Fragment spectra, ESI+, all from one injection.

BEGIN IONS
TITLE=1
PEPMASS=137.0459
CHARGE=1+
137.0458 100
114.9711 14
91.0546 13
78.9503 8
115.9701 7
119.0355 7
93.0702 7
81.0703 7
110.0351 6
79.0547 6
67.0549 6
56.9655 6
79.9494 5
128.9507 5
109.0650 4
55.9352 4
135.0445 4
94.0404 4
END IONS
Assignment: Ion formula probably C5H5N4O+. Retention 7.5 min.

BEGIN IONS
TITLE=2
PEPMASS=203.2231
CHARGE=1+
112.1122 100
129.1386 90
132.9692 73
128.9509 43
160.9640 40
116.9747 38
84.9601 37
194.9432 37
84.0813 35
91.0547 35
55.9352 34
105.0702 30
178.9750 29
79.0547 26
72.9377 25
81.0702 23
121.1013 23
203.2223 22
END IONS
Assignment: Ion formula C10H27N4+; adduct and structure open. Some main peaks are unassigned, so the spectrum may be mixed. Retention 7.5 min.

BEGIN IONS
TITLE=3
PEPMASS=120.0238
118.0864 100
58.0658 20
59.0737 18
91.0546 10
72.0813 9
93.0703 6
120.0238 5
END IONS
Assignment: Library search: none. No formula scored well. Retention 7.5 min.

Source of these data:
Organism or sample type: Mus musculus
Acquired on: Q Exactive
Run details: method: C8 column, positive mode, Q Exactive; extract: dichloromethane-methanol (3:1); material: heart slices
Data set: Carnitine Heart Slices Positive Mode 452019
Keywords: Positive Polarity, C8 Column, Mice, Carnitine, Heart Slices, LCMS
